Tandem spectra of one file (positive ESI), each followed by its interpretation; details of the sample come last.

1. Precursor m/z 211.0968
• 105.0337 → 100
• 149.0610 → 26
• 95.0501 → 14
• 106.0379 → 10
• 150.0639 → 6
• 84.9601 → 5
Likely 2-(2-Hydroxyethoxy)ethyl benzoate, O=C(OCCOCCO)c1ccccc1 (C11H14O4, [M+H]+). Class: Benzene and substituted derivatives. (p = 0.74). Eluted at 377 s.
Annotated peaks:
- 95.0501 = C6H7O+
- 105.0337 = C7H5O+ benzoyl
- 149.0610 = C9H9O2+ (piece *CCOC(=O)c1ccccc1)
Possible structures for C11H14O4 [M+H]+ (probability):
- 74% 2-(2-Hydroxyethoxy)ethyl benzoate, O=C(OCCOCCO)c1ccccc1
- 26% other

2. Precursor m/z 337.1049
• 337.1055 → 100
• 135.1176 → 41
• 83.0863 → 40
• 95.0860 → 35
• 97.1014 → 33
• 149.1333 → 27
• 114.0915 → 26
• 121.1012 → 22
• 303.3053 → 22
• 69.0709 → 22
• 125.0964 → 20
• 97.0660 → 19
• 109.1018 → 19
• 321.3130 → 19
Tentative composition C18H18NaO5+. This scan alone may not settle the call. Eluted at 553 s.

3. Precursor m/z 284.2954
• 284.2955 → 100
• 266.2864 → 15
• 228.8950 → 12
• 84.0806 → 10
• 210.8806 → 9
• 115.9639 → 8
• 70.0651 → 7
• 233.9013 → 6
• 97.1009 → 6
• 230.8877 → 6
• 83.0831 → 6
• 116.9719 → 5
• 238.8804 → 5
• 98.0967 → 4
Ion C18H38NO+, likely [M+H]+ of C18H37NO; structure open. Eluted at 558 s.

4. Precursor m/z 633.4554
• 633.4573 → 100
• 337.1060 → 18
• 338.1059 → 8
The ion is C32H66NaO10+. This ion alone may not settle the call. Eluted at 479 s.

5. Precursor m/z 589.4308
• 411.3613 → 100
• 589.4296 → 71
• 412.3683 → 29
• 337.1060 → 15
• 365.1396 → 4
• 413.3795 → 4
[M+Na]+ of C30H62O9; a weak lead is CCCCCCCCCCCCCCOCCOCCOCCOCCOCCOCCOCCOCCO or something close to it. This ion alone may not settle the call. (p = 0.55). Eluted at 481 s.

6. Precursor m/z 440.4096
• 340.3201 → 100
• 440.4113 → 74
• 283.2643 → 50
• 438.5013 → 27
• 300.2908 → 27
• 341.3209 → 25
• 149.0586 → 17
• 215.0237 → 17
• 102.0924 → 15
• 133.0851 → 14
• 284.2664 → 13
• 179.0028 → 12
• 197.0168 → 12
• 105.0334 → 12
Ion C27H54NO3+, likely [M+H]+ of C27H53NO3; structure open. Class: Fatty Acyls. This scan alone may not settle the call. (p = 0.90). Eluted at 461 s.
Annotated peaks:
- 102.0924 = C5H12NO+
- 105.0334 = C7H5O+
- 283.2643 = C18H35O2+
- 300.2908 = C18H38NO2+
- 340.3201 = C21H42NO2+
- 440.4113 = precursor
Possible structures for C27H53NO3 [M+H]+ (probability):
- 19% CCCCCCCCCCCCCCCC(=O)OCCN1C(C)(C)CC(O)CC1(C)C (in silico)
- 81% other

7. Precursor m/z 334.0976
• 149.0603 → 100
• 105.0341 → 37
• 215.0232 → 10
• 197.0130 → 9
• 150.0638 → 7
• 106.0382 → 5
No annotation. Eluted at 427 s.

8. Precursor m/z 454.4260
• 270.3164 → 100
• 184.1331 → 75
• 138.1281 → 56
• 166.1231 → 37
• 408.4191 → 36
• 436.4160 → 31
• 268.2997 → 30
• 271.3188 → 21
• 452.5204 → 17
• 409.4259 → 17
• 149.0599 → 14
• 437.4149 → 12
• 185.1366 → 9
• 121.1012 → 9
[M+H]+ of C28H55NO3; a weak lead is 10-(octadecylamino)-10-oxodecanoic acid, CCCCCCCCCCCCCCCCCCNC(=O)CCCCCCCCC(=O)O or something close to it. Class: Fatty Acyls. (p = 0.68). Eluted at 553 s.
Annotated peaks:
- 121.1012 = C9H13+
- 138.1281 = C9H16N+
- 166.1231 = C10H16NO+
- 184.1331 = C10H18NO2+
- 268.2997 = C18H38N+
- 270.3164 = C18H40N+
- 408.4191 = C27H54NO+ loss of CH2O2
- 436.4160 = C28H54NO2+ loss of H2O
Possible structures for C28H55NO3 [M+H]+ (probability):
- 68% 10-(octadecylamino)-10-oxodecanoic acid, CCCCCCCCCCCCCCCCCCNC(=O)CCCCCCCCC(=O)O
- 32% other

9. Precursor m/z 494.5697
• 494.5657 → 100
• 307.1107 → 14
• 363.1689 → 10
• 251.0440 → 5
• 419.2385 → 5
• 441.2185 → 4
Tentative composition C34H72N+. This scan alone may not settle the call. Eluted at 493 s.

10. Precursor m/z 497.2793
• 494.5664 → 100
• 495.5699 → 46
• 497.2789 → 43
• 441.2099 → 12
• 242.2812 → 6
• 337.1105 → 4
Tentative composition C24H41N4O5S+. This scan alone may not settle the call. Much of the strong signal is not assigned to this ion. Eluted at 491 s.

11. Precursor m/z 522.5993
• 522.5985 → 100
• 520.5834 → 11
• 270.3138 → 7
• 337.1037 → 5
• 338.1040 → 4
The ion is C36H76N+. Eluted at 548 s.

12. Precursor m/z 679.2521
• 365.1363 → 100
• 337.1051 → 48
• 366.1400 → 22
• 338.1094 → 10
[2M+Na]+ of C19H20O5; best candidate, uncertain: 2-(2-benzoyloxyethoxy)ethyl 4-methylbenzoate, Cc1ccc(C(=O)OCCOCCOC(=O)c2ccccc2)cc1. Class: Benzene and substituted derivatives. This ion alone may not settle the call. (p = 0.52). Eluted at 385 s.

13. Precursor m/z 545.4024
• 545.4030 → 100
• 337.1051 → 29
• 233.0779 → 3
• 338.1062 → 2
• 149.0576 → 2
Tentative composition C28H58NaO8+. This ion alone may not settle the call. Eluted at 481 s.

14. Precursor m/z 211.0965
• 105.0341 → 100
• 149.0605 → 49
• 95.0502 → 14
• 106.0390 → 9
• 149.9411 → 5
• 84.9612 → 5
Likely 2-(2-Hydroxyethoxy)ethyl benzoate, O=C(OCCOCCO)c1ccccc1 (C11H14O4, [M+H]+). Class: Benzene and substituted derivatives. (p = 0.74). Eluted at 345 s.
Annotated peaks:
- 95.0502 = C6H7O+
- 105.0341 = C7H5O+ benzoyl
- 149.0605 = C9H9O2+ (piece *CCOC(=O)c1ccccc1)
Possible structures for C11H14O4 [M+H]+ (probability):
- 74% 2-(2-Hydroxyethoxy)ethyl benzoate, O=C(OCCOCCO)c1ccccc1
- 26% other

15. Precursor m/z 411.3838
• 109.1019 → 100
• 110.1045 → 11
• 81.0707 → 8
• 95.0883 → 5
Ion C26H51O3+, likely [M+H]+ of C26H50O3; structure open. This scan alone may not settle the call. (p = 0.88). Eluted at 557 s.
Annotated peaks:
- 81.0707 = C6H9+
- 109.1019 = C8H13+

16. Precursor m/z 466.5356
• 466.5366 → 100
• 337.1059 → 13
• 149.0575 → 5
Tentative composition C32H68N+. Eluted at 534 s.

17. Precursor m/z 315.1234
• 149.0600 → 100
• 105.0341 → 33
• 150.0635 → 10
Likely Diethylene glycol dibenzoate, O=C(OCCOCCOC(=O)c1ccccc1)c1ccccc1 or a close isomer (C18H18O5, [M+H]+). (p = 0.89). Eluted at 426 s.
Annotated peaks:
- 105.0341 = C7H5O+
- 149.0600 = C9H9O2+
Possible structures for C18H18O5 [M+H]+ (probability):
- 42% Diethylene glycol dibenzoate, O=C(OCCOCCOC(=O)c1ccccc1)c1ccccc1
- 58% other

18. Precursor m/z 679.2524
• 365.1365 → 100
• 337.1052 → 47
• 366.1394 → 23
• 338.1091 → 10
Candidate ion formulas, none certain: C40H39O10+ (100% of fragment height). Eluted at 542 s.

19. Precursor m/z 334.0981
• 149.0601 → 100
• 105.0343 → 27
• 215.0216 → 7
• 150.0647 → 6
No annotation. Eluted at 456 s.

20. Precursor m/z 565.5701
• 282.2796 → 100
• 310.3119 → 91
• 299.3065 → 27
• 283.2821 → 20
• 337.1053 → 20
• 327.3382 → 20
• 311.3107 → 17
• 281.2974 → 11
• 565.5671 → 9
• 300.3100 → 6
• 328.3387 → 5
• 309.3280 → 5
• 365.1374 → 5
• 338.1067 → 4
Likely N-[2-(hexadecanoylamino)ethyl]octadecanamide, CCCCCCCCCCCCCCCCCC(=O)NCCNC(=O)CCCCCCCCCCCCCCC or a close isomer (C36H72N2O2, [M+H]+). Class: Fatty Acyls. (p = 0.73). Eluted at 570 s.
Annotated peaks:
- 281.2974 = C18H37N2+
- 282.2796 = C18H36NO+
- 299.3065 = C18H39N2O+
- 309.3280 = C20H41N2+
- 310.3119 = C20H40NO+
- 327.3382 = C20H43N2O+
- 565.5671 = precursor
Possible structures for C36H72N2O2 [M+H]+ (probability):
- 73% N-[2-(hexadecanoylamino)ethyl]octadecanamide, CCCCCCCCCCCCCCCCCC(=O)NCCNC(=O)CCCCCCCCCCCCCCC
- 27% other

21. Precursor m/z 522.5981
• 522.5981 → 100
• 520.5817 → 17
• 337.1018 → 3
The ion is C36H76N+. Eluted at 567 s.

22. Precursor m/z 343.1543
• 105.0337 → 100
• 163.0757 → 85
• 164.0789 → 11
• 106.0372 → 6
[M+H]+ of C20H22O5; best candidate, uncertain: Di(propylene glycol) dibenzoate, CC(COCC(C)OC(=O)c1ccccc1)OC(=O)c1ccccc1. Class: Benzene and substituted derivatives. (p = 0.60). Eluted at 427 s.
Annotated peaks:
- 105.0337 = C7H5O+
- 163.0757 = C10H11O2+
Possible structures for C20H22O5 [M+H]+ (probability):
- 60% Di(propylene glycol) dibenzoate, CC(COCC(C)OC(=O)c1ccccc1)OC(=O)c1ccccc1
- 11% 2-(2-benzoyloxypropoxy)propyl benzoate, CC(COC(=O)c1ccccc1)OCC(C)OC(=O)c1ccccc1
- 10% 3-(3-benzoyloxypropoxy)propyl benzoate, O=C(OCCCOCCCOC(=O)c1ccccc1)c1ccccc1
- 9% 2-(1-benzoyloxypropan-2-yloxy)propyl benzoate, CC(COC(=O)c1ccccc1)OC(C)COC(=O)c1ccccc1
- 10% other

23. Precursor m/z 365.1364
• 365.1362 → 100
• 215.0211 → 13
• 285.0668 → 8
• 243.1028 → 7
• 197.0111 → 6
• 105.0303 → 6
Tentative composition C20H22NaO5+. This scan alone may not settle the call. Eluted at 422 s.

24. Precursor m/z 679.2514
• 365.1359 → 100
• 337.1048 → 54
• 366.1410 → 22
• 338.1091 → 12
Candidate ion formulas, none certain: C40H39O10+ (100% of fragment height). Eluted at 449 s.

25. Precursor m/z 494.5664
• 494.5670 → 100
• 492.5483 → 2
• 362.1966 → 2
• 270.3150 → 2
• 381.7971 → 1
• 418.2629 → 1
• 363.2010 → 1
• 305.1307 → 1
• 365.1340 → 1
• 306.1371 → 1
Tentative composition C34H72N+. Eluted at 559 s.

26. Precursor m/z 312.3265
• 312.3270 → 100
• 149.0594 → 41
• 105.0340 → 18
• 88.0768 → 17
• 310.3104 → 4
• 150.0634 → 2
The ion is C20H42NO+. This scan alone may not settle the call. Eluted at 534 s.

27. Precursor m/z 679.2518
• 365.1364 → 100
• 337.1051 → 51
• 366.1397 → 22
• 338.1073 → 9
Candidate ion formulas, none certain: C40H39O10+ (93% of fragment height). Eluted at 480 s.

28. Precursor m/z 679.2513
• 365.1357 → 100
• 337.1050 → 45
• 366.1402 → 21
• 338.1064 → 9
Candidate ion formulas, none certain: C40H39O10+ (100% of fragment height). Eluted at 418 s.

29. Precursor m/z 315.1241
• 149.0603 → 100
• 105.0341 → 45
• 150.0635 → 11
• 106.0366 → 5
Likely Diethylene glycol dibenzoate, O=C(OCCOCCOC(=O)c1ccccc1)c1ccccc1 or a close isomer (C18H18O5, [M+H]+). (p = 0.89). Eluted at 560 s.
Annotated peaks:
- 105.0341 = C7H5O+
- 149.0603 = C9H9O2+
Possible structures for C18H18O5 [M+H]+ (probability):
- 42% Diethylene glycol dibenzoate, O=C(OCCOCCOC(=O)c1ccccc1)c1ccccc1
- 58% other

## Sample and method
Species: Homo sapiens
Acquired on: maXis
Preparation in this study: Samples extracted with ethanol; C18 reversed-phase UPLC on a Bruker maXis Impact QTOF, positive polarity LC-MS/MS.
Sample metadata: material: oral cavity swab; clinical group: healthy late preterm infant; method: C18 RP-UPLC maXis Impact positive mode
Accession: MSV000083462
